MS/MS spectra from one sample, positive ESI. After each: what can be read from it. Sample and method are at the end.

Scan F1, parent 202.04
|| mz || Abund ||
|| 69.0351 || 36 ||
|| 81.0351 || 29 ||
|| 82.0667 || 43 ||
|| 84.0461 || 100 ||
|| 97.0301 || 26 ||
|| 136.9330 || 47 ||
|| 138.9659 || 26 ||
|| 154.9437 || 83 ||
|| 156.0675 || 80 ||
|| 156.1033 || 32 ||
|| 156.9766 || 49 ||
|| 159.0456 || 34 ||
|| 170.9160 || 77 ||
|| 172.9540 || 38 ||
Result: Reads as inorganic or metal-containing ion. A better scan would help confirm this. Confidence 0.78. RT 3.3 min.

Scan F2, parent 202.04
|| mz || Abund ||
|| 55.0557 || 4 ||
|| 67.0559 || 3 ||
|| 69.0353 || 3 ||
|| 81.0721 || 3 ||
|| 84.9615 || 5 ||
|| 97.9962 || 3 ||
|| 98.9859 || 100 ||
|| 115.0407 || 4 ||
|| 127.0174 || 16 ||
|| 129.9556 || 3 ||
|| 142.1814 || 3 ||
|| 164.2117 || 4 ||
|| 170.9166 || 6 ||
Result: Reads as inorganic or metal-containing ion. A better scan would help confirm this. Confidence 0.78. RT 6.4 min.

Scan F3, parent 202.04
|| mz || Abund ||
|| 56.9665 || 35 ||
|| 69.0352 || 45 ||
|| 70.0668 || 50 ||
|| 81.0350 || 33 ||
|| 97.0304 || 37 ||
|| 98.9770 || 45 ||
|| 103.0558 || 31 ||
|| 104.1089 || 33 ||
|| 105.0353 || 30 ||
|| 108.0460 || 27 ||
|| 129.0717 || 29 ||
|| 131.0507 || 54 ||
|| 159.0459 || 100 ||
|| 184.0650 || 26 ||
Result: Reads as inorganic or metal-containing ion. A better scan would help confirm this. Confidence 0.78. RT 2.8 min.

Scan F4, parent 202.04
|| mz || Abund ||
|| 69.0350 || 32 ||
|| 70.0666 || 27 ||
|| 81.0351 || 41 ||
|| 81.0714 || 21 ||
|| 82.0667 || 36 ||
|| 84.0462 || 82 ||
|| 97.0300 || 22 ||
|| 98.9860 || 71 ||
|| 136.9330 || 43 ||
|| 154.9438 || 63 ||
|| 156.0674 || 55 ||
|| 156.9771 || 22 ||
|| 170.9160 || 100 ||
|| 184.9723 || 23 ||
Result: Reads as inorganic or metal-containing ion. A better scan would help confirm this. Confidence 0.78. RT 3.6 min.

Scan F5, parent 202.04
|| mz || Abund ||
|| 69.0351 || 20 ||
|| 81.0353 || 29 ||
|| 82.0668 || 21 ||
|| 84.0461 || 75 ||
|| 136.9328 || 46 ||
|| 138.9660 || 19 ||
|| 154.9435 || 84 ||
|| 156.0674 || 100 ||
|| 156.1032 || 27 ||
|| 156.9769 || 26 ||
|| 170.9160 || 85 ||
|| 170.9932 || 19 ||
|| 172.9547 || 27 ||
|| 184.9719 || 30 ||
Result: Reads as inorganic or metal-containing ion. A better scan would help confirm this. Confidence 0.78. RT 3.4 min.

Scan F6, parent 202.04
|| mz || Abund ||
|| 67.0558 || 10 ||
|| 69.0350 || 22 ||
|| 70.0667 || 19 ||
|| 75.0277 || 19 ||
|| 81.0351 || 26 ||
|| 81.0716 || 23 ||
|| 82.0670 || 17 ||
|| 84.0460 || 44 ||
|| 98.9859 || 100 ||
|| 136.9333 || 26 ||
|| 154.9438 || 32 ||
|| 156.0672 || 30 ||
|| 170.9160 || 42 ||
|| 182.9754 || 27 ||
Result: Reads as inorganic or metal-containing ion. A better scan would help confirm this. Confidence 0.78. RT 3.7 min.

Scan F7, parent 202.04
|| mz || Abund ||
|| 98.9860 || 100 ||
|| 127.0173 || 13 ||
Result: Reads as inorganic or metal-containing ion. A better scan would help confirm this. Confidence 0.78. RT 6.0 min.

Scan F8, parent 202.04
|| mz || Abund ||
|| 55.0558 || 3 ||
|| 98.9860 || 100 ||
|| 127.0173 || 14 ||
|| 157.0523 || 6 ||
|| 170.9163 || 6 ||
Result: Reads as inorganic or metal-containing ion. A better scan would help confirm this. Confidence 0.78. RT 6.0 min.

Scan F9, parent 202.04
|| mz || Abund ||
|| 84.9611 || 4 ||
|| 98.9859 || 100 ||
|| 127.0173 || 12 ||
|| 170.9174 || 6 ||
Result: Reads as inorganic or metal-containing ion. A better scan would help confirm this. Confidence 0.78. RT 5.7 min.

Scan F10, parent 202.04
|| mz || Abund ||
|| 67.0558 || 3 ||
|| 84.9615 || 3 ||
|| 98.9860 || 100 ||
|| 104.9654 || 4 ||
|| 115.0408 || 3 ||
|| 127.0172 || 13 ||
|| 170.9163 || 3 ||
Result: Reads as inorganic or metal-containing ion. A better scan would help confirm this. Confidence 0.78. RT 6.1 min.

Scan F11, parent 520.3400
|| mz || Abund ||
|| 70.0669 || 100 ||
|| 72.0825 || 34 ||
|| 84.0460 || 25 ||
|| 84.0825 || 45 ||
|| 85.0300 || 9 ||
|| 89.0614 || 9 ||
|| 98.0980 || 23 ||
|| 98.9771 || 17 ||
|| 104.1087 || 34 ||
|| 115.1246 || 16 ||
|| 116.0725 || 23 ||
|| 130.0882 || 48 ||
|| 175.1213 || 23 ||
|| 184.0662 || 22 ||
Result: Reads as siloxane background ion. A better scan would help confirm this. Confidence 0.89. RT 2.5 min.

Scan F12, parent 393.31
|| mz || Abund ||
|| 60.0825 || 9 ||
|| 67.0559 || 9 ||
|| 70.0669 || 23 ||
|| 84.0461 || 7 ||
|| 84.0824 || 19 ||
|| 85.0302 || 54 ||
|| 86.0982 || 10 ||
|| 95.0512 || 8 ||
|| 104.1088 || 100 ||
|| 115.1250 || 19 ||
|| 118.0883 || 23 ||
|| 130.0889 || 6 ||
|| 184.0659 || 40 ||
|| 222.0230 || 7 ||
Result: Reads as siloxane background ion. A better scan would help confirm this. Confidence 0.93. RT 2.2 min.

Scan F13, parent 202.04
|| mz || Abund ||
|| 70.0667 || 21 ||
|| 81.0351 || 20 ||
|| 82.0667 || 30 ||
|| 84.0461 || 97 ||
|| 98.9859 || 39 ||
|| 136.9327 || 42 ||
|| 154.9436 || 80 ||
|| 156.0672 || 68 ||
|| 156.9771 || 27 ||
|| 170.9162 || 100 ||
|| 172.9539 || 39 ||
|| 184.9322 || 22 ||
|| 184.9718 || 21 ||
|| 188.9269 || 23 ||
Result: Reads as inorganic or metal-containing ion. A better scan would help confirm this. Confidence 0.78. RT 3.6 min.

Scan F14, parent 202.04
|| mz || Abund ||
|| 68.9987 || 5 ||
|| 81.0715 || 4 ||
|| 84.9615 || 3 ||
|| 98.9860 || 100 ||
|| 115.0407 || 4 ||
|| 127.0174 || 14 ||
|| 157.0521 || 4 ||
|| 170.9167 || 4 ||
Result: Reads as inorganic or metal-containing ion. A better scan would help confirm this. Confidence 0.78. RT 6.4 min.

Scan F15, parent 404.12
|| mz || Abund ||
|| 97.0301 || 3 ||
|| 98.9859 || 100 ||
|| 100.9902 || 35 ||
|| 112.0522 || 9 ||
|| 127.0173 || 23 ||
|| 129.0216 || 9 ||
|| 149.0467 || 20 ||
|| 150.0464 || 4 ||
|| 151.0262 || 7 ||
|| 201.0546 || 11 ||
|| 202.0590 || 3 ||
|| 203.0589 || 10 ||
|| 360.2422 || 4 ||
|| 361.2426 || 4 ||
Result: No confident match or formula. RT 4.0 min.

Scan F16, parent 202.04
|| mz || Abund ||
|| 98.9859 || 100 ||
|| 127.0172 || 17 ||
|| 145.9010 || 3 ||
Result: Reads as inorganic or metal-containing ion. A better scan would help confirm this. Confidence 0.78. RT 5.6 min.

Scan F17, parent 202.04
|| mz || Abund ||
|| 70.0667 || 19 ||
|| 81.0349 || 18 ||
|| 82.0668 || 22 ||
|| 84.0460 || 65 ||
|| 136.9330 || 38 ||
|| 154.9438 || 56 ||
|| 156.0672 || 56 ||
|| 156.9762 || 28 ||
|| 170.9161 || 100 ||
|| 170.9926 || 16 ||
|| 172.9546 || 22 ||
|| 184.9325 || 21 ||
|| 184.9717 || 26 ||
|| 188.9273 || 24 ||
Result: Reads as inorganic or metal-containing ion. A better scan would help confirm this. Confidence 0.78. RT 3.5 min.

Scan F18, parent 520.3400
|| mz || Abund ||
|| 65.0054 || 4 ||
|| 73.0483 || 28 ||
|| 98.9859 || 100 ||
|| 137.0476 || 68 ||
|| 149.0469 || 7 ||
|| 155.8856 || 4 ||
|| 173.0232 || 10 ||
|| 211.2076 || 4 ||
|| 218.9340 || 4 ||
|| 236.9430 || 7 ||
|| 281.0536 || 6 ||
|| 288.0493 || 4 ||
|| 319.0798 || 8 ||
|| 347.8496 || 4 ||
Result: No confident match or formula. RT 4.0 min.

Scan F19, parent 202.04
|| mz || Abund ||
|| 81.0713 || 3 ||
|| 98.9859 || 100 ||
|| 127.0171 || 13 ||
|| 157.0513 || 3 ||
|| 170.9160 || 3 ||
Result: Reads as inorganic or metal-containing ion. A better scan would help confirm this. Confidence 0.78. RT 5.8 min.

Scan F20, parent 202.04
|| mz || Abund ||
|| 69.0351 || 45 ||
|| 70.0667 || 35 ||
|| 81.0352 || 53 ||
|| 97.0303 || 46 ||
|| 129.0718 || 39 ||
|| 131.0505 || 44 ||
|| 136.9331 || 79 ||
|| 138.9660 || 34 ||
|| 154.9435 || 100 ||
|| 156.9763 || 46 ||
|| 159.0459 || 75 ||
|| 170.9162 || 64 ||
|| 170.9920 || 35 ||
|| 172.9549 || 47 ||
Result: Reads as inorganic or metal-containing ion. A better scan would help confirm this. Confidence 0.78. RT 3.0 min.

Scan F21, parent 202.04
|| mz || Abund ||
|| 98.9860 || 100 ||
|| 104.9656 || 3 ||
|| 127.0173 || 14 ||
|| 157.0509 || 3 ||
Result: Reads as inorganic or metal-containing ion. A better scan would help confirm this. Confidence 0.78. RT 5.8 min.

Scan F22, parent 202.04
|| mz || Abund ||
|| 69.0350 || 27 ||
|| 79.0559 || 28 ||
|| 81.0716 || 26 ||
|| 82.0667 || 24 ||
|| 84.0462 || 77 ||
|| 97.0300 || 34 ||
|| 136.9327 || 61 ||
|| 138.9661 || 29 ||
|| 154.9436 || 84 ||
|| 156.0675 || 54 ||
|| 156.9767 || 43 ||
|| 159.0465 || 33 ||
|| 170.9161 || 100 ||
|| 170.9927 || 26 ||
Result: Reads as inorganic or metal-containing ion. A better scan would help confirm this. Confidence 0.78. RT 3.2 min.

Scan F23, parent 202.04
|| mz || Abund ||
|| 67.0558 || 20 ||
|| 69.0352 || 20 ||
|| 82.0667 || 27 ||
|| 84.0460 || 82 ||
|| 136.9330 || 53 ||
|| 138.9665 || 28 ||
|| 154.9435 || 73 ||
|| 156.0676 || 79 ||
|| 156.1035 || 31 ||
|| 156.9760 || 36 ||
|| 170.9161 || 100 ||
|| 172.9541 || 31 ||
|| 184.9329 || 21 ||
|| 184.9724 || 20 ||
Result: Reads as inorganic or metal-containing ion. A better scan would help confirm this. Confidence 0.78. RT 3.4 min.

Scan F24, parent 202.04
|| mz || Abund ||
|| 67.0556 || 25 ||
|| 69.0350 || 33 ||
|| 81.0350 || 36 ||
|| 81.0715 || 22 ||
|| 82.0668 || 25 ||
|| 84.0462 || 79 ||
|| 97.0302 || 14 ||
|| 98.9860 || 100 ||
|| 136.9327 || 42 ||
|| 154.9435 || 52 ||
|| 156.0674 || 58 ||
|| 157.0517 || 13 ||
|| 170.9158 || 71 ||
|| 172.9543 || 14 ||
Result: Reads as inorganic or metal-containing ion. A better scan would help confirm this. Confidence 0.78. RT 3.7 min.

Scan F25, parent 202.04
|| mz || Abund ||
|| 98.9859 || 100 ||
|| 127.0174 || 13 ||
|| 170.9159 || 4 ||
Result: Reads as inorganic or metal-containing ion. A better scan would help confirm this. Confidence 0.78. RT 5.9 min.

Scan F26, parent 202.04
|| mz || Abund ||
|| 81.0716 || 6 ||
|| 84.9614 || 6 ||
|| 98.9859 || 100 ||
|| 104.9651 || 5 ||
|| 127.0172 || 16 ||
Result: Reads as inorganic or metal-containing ion. A better scan would help confirm this. Confidence 0.78. RT 6.1 min.

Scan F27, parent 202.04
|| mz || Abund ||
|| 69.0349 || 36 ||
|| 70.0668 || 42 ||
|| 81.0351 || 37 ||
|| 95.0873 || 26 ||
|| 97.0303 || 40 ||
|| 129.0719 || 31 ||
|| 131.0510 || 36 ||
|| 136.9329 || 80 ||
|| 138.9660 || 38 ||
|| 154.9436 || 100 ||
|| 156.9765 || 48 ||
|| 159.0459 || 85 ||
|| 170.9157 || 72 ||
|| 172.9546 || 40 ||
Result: Reads as inorganic or metal-containing ion. A better scan would help confirm this. Confidence 0.78. RT 3.1 min.

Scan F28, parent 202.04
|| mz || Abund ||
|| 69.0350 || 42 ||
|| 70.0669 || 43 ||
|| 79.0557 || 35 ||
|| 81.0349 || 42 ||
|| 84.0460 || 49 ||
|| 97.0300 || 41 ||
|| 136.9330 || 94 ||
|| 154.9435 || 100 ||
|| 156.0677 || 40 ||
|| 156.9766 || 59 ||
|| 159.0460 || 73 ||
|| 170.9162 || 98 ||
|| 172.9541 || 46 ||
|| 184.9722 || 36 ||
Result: Reads as inorganic or metal-containing ion. A better scan would help confirm this. Confidence 0.78. RT 3.1 min.

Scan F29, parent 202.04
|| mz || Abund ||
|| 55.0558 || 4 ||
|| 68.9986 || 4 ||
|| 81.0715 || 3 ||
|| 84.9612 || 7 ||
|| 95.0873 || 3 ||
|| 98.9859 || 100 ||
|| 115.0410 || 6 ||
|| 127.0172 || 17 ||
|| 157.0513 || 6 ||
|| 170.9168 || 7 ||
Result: Reads as inorganic or metal-containing ion. A better scan would help confirm this. Confidence 0.78. RT 6.2 min.

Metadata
Listed for the study as a whole: Bacteria, Fungi
Instrument: Q Exactive Plus
Material: building material coupon swab
Setting: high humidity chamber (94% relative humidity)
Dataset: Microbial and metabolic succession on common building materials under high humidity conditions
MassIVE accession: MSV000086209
